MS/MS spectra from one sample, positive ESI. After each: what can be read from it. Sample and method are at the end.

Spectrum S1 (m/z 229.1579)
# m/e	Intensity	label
142.085	1.000	C7H12NO2+ loss of C4H9NO
70.065	0.824	C4H8N+
96.080	0.343	C6H10N+
114.055	0.099	C5H8NO2+
114.090	0.093	C6H12NO+
58.064	0.056	C3H8N+
97.087	0.051
116.070	0.046	C5H10NO2+
143.088	0.043
98.059	0.037
Assignment: Ion C11H21N2O3+, likely [M+H]+ of C11H20N2O3; structure open. RT 0.4 min.

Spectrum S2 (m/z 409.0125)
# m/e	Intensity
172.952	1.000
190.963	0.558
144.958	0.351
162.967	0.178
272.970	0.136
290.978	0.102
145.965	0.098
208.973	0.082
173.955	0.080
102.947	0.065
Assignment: Reads as inorganic or metal-containing ion. RT 0.5 min.

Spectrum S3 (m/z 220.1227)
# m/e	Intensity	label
148.061	1.000	C6H6N5+ loss of C4H8O
119.035	0.211	C5H3N4+
136.062	0.131	C5H6N5+ loss of C5H8O
121.050	0.086	C5H5N4+ loss of C5H9NO
120.040	0.050
Assignment: Ion C10H14N5O+, likely [M+H]+ of C10H13N5O; structure open. Likely class: Imidazopyrimidines. RT 0.5 min.
Candidates for C10H13N5O [M+H]+, with the chance of each: 0.23 Zeatin, CC(=CCNc1nc[nH]c2ncnc1-2)CO; 0.77 not listed

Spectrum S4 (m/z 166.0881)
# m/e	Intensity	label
103.053	1.000	C8H7+ loss of CH5NO2
77.038	0.427	C6H5+ loss of C3H7NO2
120.080	0.301	C8H10N+ loss of CH2O2
105.044	0.226
91.054	0.204	C7H7+ loss of C2H5NO2
95.049	0.124	C6H7O+ loss of C3H5NO
79.054	0.091	C6H7+ loss of C3H5NO2
104.056	0.059
102.045	0.058
93.069	0.049	C7H9+ loss of C2H3NO2
Assignment: Tentatively Phenylalanine, NC(Cc1ccccc1)C(=O)O (C9H11NO2, [M+H]+). RT 1.0 min.
Candidates for C9H11NO2 [M+H]+, with the chance of each: 0.67 Phenylalanine, NC(Cc1ccccc1)C(=O)O; 0.33 not listed

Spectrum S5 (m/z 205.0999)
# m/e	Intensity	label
118.064	1.000	C8H8N+ loss of C3H5NO2
115.053	0.686	C9H7+ loss of C2H6N2O2
143.072	0.602
91.054	0.536	C7H7+
117.058	0.479
146.059	0.332	C9H8NO+ loss of C2H5NO
130.064	0.331	C9H8N+ loss of C2H5NO2
142.064	0.325	C10H8N+ loss of CH5NO2
144.079	0.246
132.079	0.201	C9H10N+ loss of C2H3NO2
Assignment: Tentatively Tryptophan, NC(Cc1c[nH]c2ccccc12)C(=O)O (C11H12N2O2, [M+H]+). RT 2.5 min.
Candidates for C11H12N2O2 [M+H]+, with the chance of each: 0.51 Tryptophan, NC(Cc1c[nH]c2ccccc12)C(=O)O; 0.49 not listed

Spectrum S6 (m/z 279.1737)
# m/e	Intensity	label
120.079	1.000	C8H10N+
124.085	0.752
92.049	0.631	C6H6N+
103.052	0.402	C8H7+
108.044	0.332	C6H6NO+
213.112	0.128
186.034	0.117
95.061	0.098	C5H7N2+
125.067	0.093
93.068	0.091	C7H9+
Assignment: Ion formula probably C15H23N2O3+. A better scan would help confirm this. RT 3.2 min.

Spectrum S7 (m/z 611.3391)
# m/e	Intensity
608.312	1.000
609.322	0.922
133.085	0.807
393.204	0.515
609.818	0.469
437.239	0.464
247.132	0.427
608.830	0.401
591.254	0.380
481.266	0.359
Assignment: Ion formula probably C33H47N4O7+. A better scan would help confirm this. RT 3.9 min.

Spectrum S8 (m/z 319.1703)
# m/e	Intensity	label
148.074	1.000	C9H10NO+
166.084	0.456
194.080	0.225	C10H12NO3+
176.070	0.188	C10H10NO2+
149.077	0.185
134.060	0.153	C8H8NO+
120.080	0.123	C8H10N+
96.080	0.108	C6H10N+
135.066	0.091	C5H11O4+
132.082	0.067	C9H10N+
Assignment: Ion C17H23N2O4+, likely [M+H]+ of C17H22N2O4; structure open. RT 4.2 min.

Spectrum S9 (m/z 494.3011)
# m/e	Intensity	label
414.336	1.000	C27H44NO2+ loss of SO3
396.326	0.399	C27H42NO+ loss of H2O4S
415.344	0.361
411.221	0.110	C22H35O5S+ loss of C5H9N
465.249	0.092
429.233	0.079
393.209	0.078	C22H33O4S+
397.338	0.068
416.342	0.058
86.094	0.055
Assignment: Ion C27H44NO5S+, likely [M+H]+ of C27H43NO5S; structure open. RT 4.5 min.

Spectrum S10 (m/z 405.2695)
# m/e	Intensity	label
351.234	1.000	C24H31O2+ loss of 3 H2O
305.224	0.708	C23H29+
211.146	0.577	C16H19+
369.243	0.545	C24H33O3+ loss of 2 H2O
223.148	0.518
145.101	0.493	C11H13+
195.117	0.446	C15H15+
323.239	0.435	C23H31O+ loss of CH6O4
197.132	0.426	C15H17+
209.129	0.402
Assignment: Likely 3a-7,12-diketo-cholanic-acid, CC(CCC(=O)O)C1CCC2C3C(=O)CC4CC(O)CCC4(C)C3CC(=O)C12C or a close isomer (C24H36O5, [M+H]+). RT 4.9 min.
Candidates for C24H36O5 [M+H]+, with the chance of each: 0.44 3a-7,12-diketo-cholanic-acid, CC(CCC(=O)O)C1CCC2C3C(=O)CC4CC(O)CCC4(C)C3CC(=O)C12C; 0.05 CC(CCC(=O)O)C1CC(=O)C2=C3CCC4CC(O)CCC4(C)C3CC(O)C21C; 0.05 CC12CCC(O)CC1CC(=O)C1(C)C2CC(=O)C2(C)C(CCCC(=O)O)CCC21; 0.04 3alpha-Hydroxy-11,12-dioxo-5beta-cholan-24-oic Acid, CC(CCC(=O)O)C1CCC2C3CCC4CC(O)CCC4(C)C3C(=O)C(=O)C12C; 0.03 2beta,3beta-Dihydroxy-6-oxo-5alpha-chol-7-en-24-oic acid, CC(CCC(=O)O)C1CCC2C3=CC(=O)C4CC(O)C(O)CC4(C)C3CCC21C; 0.39 not listed

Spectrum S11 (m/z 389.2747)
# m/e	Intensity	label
353.247	1.000	C24H33O2+ loss of 2 H2O
335.237	0.909	C24H31O+ loss of 3 H2O
133.100	0.730	C10H13+
157.100	0.652	C12H13+
197.132	0.611	C15H17+
145.100	0.602	C11H13+
143.084	0.595	C11H11+
227.142	0.532	C16H19O+
105.069	0.516	C8H9+
159.116	0.473	C12H15+
Assignment: Likely CC(CCC(=O)O)C1CCC2C3C(O)C(O)C4CC(O)CCC4(C)C3CC(O)C12C or a close isomer (C24H40O6, [M+H-2H2O]+). Likely class: Steroids and steroid derivatives. RT 5.1 min.
Candidates, with the chance of each: 0.11 3beta,7alpha,12alpha-Trihydroxychol-5-en-24-oic Acid, CC(CCC(=O)O)C1CCC2C3C(O)C=C4CC(O)CCC4(C)C3CC(O)C12C as [M+H-H2O]+; 0.05 CC(CCC(=O)O)C1CCC2C3C(O)C(O)C4CC(O)CCC4(C)C3CC(O)C12C as [M+H-2H2O]+; 0.04 CC(CCC(=O)O)C1CCC2C3C(=O)C(O)C4CC(O)CCC4(C)C3CCC12C as [M+H-H2O]+; 0.80 not listed

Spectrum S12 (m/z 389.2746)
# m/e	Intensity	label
147.116	1.000	C11H15+
325.251	0.862	C23H33O+ loss of CH2O2 + H2O
145.101	0.777	C11H13+
199.147	0.558	C15H19+
159.116	0.500	C12H15+
213.162	0.407	C16H21+
307.239	0.367	C23H31+ loss of CH6O4
353.250	0.329	C24H33O2+ loss of 2 H2O
309.255	0.301	C23H33+ loss of CH4O4
133.100	0.297	C10H13+
Assignment: Tentatively 3,12-Diketocholanic acid, CC(CCC(=O)O)C1CCC2C3CCC4CC(=O)CCC4(C)C3CC(=O)C12C (C24H36O4, [M+H]+). Likely class: Steroids and steroid derivatives. RT 6.1 min.
Candidates for C24H36O4 [M+H]+, with the chance of each: 0.67 3,12-Diketocholanic acid, CC(CCC(=O)O)C1CCC2C3CCC4CC(=O)CCC4(C)C3CC(=O)C12C; 0.03 7,12-Dioxo-5beta-cholan-24-oic acid, CC(CCC(=O)O)C1CCC2C3C(=O)CC4CCCCC4(C)C3CC(=O)C12C; 0.30 not listed

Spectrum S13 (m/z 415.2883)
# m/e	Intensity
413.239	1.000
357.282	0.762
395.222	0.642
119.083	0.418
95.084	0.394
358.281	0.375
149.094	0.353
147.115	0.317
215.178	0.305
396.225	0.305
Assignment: Ion formula probably C26H39O4+. Possibly formed in the source. RT 6.3 min.

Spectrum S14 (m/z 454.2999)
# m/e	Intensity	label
313.274	1.000	C19H37O3+
314.275	0.340
282.279	0.311	C18H36NO+
283.276	0.096
173.018	0.092
165.089	0.081	C10H13O2+
123.115	0.063
239.242	0.063
137.129	0.055
109.099	0.053
Assignment: Likely the lipid LPE 16:0 (C21H44NO7P, [M+H]+). RT 6.6 min.

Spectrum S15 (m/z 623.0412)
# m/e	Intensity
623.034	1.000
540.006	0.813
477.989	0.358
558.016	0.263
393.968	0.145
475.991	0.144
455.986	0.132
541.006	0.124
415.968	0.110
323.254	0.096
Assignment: Reads as inorganic or metal-containing ion. RT 7.5 min.

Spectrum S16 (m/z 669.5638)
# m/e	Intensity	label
346.270	1.000
345.238	0.398	C20H34NaO3+
347.280	0.172
123.040	0.072
325.157	0.046
80.947	0.043
311.136	0.037
309.187	0.035
165.045	0.030
Assignment: Ion formula probably C40H74N2NaO4+. RT 7.5 min.

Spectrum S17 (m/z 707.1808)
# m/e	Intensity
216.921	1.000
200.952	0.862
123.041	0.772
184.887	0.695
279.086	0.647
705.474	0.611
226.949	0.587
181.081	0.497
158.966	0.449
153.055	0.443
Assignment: The ion is C30H36NaO18+. This ion alone may not settle the call. RT 10.0 min.

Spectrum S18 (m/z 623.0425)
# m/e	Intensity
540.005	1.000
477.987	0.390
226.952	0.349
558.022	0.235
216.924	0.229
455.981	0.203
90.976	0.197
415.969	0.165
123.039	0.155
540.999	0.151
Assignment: Reads as inorganic or metal-containing ion. A better scan would help confirm this. RT 10.6 min.

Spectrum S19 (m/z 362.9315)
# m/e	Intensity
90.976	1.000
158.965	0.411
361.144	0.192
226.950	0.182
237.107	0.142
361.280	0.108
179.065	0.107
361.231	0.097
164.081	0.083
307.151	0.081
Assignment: Reads as inorganic or metal-containing ion. A better scan would help confirm this. RT 10.7 min.

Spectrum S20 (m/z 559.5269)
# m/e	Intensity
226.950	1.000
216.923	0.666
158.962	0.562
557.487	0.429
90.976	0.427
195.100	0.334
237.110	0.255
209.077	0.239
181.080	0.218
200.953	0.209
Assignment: Reads as inorganic or metal-containing ion. A better scan would help confirm this. RT 10.9 min.

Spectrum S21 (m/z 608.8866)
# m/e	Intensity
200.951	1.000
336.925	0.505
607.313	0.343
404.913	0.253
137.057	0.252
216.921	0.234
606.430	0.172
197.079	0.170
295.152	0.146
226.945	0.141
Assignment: Reads as inorganic or metal-containing ion. A better scan would help confirm this. RT 11.1 min.

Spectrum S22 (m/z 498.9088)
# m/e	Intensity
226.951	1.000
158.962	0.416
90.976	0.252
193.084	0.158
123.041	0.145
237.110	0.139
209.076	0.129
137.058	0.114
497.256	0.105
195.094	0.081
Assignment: Reads as inorganic or metal-containing ion. A better scan would help confirm this. RT 11.1 min.

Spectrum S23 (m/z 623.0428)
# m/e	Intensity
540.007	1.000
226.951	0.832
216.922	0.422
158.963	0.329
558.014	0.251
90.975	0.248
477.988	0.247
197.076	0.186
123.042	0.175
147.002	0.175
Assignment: Reads as inorganic or metal-containing ion. A better scan would help confirm this. RT 11.2 min.

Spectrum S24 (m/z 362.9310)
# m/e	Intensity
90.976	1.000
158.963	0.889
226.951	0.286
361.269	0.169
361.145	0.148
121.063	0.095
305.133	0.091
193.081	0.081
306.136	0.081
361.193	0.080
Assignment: Reads as inorganic or metal-containing ion. RT 11.2 min.

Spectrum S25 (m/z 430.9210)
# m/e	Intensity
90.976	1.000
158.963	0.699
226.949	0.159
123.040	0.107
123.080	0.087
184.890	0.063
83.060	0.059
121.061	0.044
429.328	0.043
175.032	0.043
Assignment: Reads as salt cluster ion (C6H6O12Na7+). RT 11.5 min.

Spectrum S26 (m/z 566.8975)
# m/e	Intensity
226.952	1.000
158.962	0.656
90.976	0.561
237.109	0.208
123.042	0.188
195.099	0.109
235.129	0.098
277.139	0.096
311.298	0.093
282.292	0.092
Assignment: Reads as inorganic or metal-containing ion. A better scan would help confirm this. RT 11.6 min.

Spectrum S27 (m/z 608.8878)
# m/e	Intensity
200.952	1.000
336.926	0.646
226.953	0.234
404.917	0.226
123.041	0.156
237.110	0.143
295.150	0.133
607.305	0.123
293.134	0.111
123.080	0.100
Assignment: Reads as inorganic or metal-containing ion. A better scan would help confirm this. RT 11.6 min.

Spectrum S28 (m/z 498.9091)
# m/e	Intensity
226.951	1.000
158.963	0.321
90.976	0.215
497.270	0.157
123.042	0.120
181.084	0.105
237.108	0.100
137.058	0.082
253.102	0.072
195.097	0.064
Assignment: Reads as inorganic or metal-containing ion. A better scan would help confirm this. RT 11.7 min.

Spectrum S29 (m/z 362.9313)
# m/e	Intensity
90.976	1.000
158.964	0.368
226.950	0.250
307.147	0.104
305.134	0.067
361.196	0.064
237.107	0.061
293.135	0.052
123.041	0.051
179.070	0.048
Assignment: Reads as inorganic or metal-containing ion. RT 11.8 min.

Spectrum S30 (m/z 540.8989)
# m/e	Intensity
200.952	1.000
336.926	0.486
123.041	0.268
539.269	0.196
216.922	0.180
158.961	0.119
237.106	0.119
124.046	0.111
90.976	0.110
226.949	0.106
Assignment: Reads as inorganic or metal-containing ion. A better scan would help confirm this. RT 12.0 min.

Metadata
Source: Homo sapiens
Acquired on: maXis
Preparation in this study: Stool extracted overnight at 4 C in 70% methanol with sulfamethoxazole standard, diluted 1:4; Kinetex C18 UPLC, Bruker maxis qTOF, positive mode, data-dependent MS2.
Clinical group: Crohn's disease
Material: feces
Study: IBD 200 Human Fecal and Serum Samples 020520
